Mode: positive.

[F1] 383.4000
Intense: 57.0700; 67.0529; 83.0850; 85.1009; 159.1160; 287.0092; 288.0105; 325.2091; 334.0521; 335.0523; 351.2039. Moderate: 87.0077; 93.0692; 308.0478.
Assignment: Unassigned. tR 16.9 min.

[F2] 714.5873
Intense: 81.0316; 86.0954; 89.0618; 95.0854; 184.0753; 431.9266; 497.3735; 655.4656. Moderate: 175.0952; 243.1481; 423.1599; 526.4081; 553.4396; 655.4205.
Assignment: Unassigned. tR 17.0 min.

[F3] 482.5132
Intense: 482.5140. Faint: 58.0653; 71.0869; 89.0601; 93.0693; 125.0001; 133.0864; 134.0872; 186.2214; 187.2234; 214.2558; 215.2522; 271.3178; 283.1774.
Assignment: No confident match or formula. tR 17.1 min.

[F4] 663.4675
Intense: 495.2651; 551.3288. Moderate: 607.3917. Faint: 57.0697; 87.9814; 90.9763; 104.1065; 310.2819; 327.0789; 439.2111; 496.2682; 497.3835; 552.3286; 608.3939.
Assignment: No confident match or formula. tR 17.3 min.

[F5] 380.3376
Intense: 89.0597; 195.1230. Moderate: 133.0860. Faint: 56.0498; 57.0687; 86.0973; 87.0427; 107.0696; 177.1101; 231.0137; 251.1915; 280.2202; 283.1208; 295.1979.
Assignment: Tentatively 3,6,9,12-Tetraoxatetracosan-1-ol, CCCCCCCCCCCCOCCOCCOCCOCCO or a related isomer (C20H42O5, [M+NH4]+). Likely class: Organooxygen compounds. tR 17.3 min.
Candidates for C20H42O5 [M+NH4]+, with the chance of each: 3,6,9,12-Tetraoxatetracosan-1-ol, CCCCCCCCCCCCOCCOCCOCCOCCO, p=0.68; 2-[2-[2-(2-dodecan-2-yloxyethoxy)ethoxy]ethoxy]ethanol, CCCCCCCCCCC(C)OCCOCCOCCOCCO, p=0.09; 2-[2-[2-(2-dodecan-3-yloxyethoxy)ethoxy]ethoxy]ethanol, CCCCCCCCCC(CC)OCCOCCOCCOCCO, p=0.06; not listed, p=0.17
Peaks: 87.0427 C4H7O2+; 195.1230 C8H19O5+

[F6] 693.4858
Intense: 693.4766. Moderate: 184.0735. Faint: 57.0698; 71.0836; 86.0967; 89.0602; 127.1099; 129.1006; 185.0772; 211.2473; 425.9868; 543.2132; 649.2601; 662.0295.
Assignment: Not annotated. tR 17.3 min.

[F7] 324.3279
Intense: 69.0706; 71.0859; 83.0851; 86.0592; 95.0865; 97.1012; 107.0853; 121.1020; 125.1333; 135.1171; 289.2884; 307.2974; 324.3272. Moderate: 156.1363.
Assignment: Tentatively the lipid FA 21:1 amide (C21H41NO, [M+H]+). tR 17.3 min.
Peaks: 69.0706 C5H9+; 71.0859 C5H11+; 83.0851 C6H11+; 86.0592 C4H8NO+; 95.0865 C7H11+; 97.1012 C7H13+; 107.0853 C8H11+; 121.1020 C9H13+; 125.1333 C9H17+; 135.1171 C10H15+; 289.2884 C21H37+; 307.2974 C21H39O+; 324.3272 C21H42NO+ precursor

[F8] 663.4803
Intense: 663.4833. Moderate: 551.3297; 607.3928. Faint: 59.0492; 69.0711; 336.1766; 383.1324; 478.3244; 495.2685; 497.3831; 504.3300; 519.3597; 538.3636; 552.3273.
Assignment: Tentative composition C37H68NaO8+. Another ion of the same compound would help confirm this. tR 17.5 min.

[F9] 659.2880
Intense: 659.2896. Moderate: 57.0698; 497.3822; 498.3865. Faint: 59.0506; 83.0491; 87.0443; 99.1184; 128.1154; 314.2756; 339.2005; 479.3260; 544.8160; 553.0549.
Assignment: Unassigned. tR 17.5 min.

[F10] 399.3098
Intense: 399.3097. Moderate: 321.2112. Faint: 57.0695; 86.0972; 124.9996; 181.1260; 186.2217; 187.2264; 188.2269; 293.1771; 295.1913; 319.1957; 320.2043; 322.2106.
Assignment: Unknown. tR 17.6 min.

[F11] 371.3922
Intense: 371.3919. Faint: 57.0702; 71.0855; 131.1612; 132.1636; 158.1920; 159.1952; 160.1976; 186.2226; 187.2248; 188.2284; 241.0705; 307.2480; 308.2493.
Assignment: No confident match or formula. tR 17.7 min.

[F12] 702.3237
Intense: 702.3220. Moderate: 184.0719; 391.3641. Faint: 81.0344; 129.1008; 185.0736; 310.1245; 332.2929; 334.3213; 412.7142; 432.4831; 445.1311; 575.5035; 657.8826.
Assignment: Not annotated. tR 18.0 min.

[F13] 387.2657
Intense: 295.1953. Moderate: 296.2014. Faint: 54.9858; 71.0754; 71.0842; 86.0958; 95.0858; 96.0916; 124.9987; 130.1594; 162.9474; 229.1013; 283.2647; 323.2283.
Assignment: Formula candidates: C23H35N2O3+ (score 0.43, explains 69%). tR 18.0 min.

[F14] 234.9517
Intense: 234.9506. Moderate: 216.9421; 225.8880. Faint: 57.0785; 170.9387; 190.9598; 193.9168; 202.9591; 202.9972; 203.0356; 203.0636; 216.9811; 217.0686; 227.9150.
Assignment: Precursor loses H2O to 216.9421, CO2 to 190.9598. tR 18.3 min.

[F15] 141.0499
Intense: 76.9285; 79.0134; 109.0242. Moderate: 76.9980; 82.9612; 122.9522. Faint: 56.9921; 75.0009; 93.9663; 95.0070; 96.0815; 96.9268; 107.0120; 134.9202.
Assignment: Precursor loses CH4O to 109.0242, C2H6O to 95.0070. tR 18.4 min.

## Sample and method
Mass spectrometer: 6545 Q-TOF LC/MS
Study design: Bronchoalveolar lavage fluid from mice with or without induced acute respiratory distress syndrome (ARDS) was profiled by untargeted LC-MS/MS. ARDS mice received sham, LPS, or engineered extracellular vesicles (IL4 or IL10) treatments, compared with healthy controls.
Run type: blank
Dataset: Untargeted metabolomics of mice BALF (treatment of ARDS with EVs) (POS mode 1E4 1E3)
